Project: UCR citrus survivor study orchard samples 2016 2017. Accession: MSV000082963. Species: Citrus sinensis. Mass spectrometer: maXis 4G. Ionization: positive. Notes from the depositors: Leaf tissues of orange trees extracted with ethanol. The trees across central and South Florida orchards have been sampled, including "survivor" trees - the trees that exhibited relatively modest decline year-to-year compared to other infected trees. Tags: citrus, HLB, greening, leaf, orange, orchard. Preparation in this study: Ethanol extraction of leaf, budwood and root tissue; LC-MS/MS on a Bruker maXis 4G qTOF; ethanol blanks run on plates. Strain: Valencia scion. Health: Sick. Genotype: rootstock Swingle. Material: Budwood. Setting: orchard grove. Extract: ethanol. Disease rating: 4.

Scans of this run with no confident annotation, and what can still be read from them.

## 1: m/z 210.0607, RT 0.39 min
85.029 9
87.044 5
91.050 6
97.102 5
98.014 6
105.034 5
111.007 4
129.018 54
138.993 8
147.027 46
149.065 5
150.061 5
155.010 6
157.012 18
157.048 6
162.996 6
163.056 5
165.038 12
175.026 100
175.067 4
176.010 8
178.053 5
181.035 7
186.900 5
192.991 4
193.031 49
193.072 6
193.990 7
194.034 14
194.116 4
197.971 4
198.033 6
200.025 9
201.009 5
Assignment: The ion is C6H12NO7+. A better scan would help confirm this.

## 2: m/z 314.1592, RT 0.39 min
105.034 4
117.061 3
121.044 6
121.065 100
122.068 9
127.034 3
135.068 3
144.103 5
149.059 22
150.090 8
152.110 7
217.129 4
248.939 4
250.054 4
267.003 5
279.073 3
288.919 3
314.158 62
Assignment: Tentative composition C15H24NO6+. A better scan would help confirm this. (p = 0.82).
Peak formulas, by exact mass: m/z 105.034 C7H5O+; m/z 121.065 C8H9O+; m/z 144.103 C7H14NO2+; m/z 149.059 C9H9O2+; m/z 314.158 C15H24NO6+ (precursor)

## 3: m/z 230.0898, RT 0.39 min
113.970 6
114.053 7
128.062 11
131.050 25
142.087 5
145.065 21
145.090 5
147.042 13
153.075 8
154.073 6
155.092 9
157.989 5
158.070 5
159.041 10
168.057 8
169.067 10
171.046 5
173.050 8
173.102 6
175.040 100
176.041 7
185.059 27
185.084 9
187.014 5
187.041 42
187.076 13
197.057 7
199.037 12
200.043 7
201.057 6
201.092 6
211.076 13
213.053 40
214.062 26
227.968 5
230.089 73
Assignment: Ion C14H13O3+, likely [M+H]+ of C14H12O3; structure open. What was isolated is the M+1 isotope of that ion. (p = 0.86)

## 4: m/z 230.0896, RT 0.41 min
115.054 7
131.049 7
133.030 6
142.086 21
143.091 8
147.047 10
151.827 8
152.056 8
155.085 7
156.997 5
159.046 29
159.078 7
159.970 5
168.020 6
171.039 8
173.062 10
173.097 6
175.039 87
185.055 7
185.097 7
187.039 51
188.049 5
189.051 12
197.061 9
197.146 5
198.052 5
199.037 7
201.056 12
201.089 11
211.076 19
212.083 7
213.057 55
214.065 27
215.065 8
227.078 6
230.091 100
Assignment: Ion C14H13O3+, likely [M+H]+ of C14H12O3; structure open. What was isolated is the M+1 isotope of that ion. (p = 0.90)

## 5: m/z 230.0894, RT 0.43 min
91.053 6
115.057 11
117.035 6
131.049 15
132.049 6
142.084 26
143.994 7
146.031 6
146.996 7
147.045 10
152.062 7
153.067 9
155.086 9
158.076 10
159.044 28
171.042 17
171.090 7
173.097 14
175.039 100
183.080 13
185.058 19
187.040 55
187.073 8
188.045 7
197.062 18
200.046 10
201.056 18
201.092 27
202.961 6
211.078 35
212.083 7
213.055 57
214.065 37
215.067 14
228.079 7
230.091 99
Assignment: Ion C14H13O3+, likely [M+H]+ of C14H12O3; structure open. What was isolated is the M+1 isotope of that ion. (p = 0.91)

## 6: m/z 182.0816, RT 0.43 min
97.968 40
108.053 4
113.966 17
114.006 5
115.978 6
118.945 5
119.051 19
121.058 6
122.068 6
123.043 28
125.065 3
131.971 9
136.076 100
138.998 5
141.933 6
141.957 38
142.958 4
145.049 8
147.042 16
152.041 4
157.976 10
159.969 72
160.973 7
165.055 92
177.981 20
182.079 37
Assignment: The ion is C9H12NO3+. A better scan would help confirm this.

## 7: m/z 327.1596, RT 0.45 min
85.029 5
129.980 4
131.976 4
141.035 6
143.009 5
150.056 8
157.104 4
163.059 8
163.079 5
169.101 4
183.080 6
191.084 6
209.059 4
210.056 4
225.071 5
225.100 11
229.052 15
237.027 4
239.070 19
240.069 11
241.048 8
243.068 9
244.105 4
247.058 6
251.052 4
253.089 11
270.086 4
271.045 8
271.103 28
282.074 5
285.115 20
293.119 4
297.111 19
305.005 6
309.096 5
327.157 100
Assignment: Ion C20H23O4+, likely [M+H]+ of C20H22O4; structure open.

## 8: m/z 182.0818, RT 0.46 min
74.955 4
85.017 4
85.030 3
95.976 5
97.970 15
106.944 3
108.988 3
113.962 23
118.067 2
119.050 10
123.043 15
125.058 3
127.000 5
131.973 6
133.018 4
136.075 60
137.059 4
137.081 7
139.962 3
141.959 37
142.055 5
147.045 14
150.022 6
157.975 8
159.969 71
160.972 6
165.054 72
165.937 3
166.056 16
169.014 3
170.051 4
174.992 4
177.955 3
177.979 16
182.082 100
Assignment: Best structure, with high confidence: Tyrosine, NC(Cc1ccc(O)cc1)C(=O)O (C9H11NO3, [M+H]+).

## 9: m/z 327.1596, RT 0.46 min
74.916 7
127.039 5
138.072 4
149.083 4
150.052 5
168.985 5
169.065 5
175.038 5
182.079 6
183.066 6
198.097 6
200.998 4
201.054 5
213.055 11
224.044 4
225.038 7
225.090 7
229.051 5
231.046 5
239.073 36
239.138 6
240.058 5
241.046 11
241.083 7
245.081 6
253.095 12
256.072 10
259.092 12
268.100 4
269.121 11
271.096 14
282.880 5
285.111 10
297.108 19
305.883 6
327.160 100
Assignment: Ion C20H23O4+, likely [M+H]+ of C20H22O4; structure open.

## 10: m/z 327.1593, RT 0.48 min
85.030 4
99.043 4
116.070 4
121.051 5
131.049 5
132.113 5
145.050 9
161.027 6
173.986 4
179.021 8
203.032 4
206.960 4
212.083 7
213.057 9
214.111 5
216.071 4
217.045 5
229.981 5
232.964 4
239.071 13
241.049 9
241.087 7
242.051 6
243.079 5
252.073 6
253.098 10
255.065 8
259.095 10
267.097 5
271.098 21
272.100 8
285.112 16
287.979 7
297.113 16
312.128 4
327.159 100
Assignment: Ion C20H23O4+, likely [M+H]+ of C20H22O4; structure open. (p = 0.76).
Chance of each structure for C20H22O4 [M+H]+: Dentatin, C=CC(C)(C)c1c2c(c(OC)c3ccc(=O)oc13)C=CC(C)(C)O2 0.32; C=CC(C)(C)c1c(OC)c2c(c3ccc(=O)oc13)OC(C)(C)C=C2 0.05; other 0.63
Peak formulas, by exact mass: m/z 99.043 C5H7O2+; m/z 121.051 C4H9O4+; m/z 131.049 C9H7O+; m/z 145.050 C6H9O4+; m/z 213.057 C13H9O3+; m/z 239.071 C15H11O3+; m/z 241.049 C14H9O4+; m/z 241.087 C15H13O3+; m/z 243.079 C18H11O+; m/z 255.065 C15H11O4+; m/z 259.095 C15H15O4+; m/z 271.098 C16H15O4+; m/z 285.112 C17H17O4+; m/z 297.113 C18H17O4+; m/z 327.159 C20H23O4+ (precursor)

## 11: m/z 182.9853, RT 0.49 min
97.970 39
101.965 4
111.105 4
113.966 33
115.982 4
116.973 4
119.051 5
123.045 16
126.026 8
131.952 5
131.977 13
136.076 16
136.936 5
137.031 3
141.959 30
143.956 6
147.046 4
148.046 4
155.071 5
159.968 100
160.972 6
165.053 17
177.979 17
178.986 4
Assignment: Likely inorganic or metal-containing ion. (p = 0.80)

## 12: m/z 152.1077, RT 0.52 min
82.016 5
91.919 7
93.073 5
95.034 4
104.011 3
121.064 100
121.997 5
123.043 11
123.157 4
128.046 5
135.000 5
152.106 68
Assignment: The ion is C9H14NO+. A better scan would help confirm this. (p = 0.96).
Peak formulas, by exact mass: m/z 121.064 C8H9O+; m/z 152.106 C9H14NO+ (precursor)

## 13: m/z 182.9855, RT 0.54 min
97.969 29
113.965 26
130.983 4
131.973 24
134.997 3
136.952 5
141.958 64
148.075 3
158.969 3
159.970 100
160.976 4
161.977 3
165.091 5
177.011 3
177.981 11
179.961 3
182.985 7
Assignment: Likely inorganic or metal-containing ion. (p = 0.80)

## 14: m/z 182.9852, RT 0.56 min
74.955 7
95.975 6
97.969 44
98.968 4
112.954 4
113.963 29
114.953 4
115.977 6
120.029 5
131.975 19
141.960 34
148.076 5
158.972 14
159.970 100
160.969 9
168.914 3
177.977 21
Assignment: Likely inorganic or metal-containing ion. (p = 0.80)

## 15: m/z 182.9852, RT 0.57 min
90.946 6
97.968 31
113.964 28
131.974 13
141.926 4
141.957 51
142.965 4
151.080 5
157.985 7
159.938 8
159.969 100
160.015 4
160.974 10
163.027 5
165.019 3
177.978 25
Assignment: Likely inorganic or metal-containing ion. (p = 0.80)

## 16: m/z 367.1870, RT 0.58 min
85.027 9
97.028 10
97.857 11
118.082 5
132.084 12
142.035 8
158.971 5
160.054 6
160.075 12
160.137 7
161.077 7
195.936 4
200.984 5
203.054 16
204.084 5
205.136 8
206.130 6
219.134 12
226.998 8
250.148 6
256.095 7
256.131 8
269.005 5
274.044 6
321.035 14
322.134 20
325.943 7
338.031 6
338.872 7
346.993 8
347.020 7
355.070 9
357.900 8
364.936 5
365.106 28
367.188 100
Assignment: The ion is C18H27N2O6+. A better scan would help confirm this.
